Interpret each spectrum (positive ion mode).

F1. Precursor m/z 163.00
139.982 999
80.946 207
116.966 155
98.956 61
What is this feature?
Reads as inorganic or metal-containing ion. Confidence 0.80. RT = 75 s

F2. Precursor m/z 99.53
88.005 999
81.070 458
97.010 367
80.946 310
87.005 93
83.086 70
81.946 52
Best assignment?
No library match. No confident formula. RT = 74 s

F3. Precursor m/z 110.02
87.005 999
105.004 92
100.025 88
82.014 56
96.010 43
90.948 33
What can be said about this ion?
Probably not a sample metabolite as such: magnesium adduct ion, MgC2H4N3O+. Confidence 0.92. RT = 74 s

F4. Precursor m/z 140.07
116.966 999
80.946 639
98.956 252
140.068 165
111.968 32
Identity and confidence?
Reads as inorganic or metal-containing ion. Confidence 0.80. RT = 76 s

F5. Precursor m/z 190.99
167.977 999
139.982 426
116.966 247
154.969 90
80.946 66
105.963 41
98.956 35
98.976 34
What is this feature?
Reads as inorganic or metal-containing ion. Confidence 0.80. RT = 76 s

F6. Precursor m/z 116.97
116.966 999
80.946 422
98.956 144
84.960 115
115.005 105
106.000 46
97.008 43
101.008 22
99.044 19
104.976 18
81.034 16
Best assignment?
Reads as inorganic or metal-containing ion. Confidence 0.80. RT = 72 s

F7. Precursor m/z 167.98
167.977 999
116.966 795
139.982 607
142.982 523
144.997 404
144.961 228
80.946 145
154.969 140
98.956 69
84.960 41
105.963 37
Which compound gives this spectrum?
Reads as inorganic or metal-containing ion. Confidence 0.80. RT = 73 s

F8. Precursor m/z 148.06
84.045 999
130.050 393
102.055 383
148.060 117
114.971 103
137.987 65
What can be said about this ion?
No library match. No confident formula. Fragments with one fitting formula: 130.050 C5H8NO3+, 102.055 C4H8NO2+, 84.045 C4H6NO+. RT = 72 s

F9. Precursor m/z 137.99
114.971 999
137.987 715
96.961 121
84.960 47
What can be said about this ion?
Reads as inorganic or metal-containing ion. Confidence 0.80. RT = 75 s

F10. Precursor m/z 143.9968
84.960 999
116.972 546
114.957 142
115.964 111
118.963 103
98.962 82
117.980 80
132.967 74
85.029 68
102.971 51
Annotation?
Reads as inorganic or metal-containing ion. Confidence 0.80. RT = 75 s

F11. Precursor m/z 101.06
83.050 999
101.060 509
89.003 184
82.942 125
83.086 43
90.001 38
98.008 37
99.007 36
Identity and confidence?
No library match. No confident formula. Fragments with one fitting formula: 83.050 C5H7O+. RT = 72 s

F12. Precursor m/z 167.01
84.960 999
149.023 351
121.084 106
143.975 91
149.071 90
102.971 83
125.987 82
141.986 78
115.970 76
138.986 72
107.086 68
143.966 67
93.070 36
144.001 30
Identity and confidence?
Reads as inorganic or metal-containing ion. Confidence 0.80. RT = 72 s

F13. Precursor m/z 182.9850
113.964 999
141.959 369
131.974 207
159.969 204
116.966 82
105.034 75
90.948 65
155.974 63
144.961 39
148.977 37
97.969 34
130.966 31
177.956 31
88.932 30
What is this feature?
Reads as inorganic or metal-containing ion. Confidence 0.80. RT = 74 s

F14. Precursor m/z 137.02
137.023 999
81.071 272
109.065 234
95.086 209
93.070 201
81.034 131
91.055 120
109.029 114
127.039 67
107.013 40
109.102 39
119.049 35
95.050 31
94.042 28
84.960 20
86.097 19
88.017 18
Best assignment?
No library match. No confident formula. Fragments with one fitting formula: 81.034 C5H5O+. RT = 72 s

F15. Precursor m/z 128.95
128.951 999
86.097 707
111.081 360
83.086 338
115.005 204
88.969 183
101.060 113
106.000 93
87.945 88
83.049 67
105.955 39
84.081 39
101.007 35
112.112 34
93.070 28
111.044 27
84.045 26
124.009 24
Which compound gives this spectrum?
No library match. No confident formula. RT = 74 s

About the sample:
Sample origin: Streptomyces albus
Instrument: Q Exactive
Preparation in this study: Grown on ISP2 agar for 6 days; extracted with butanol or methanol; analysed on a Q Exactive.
Time: 6 days
Medium: ISP2 agar
Extract: methanol
Strain: ATCC 21838
Data set: Streptomyces albus ATCC 21838
Repository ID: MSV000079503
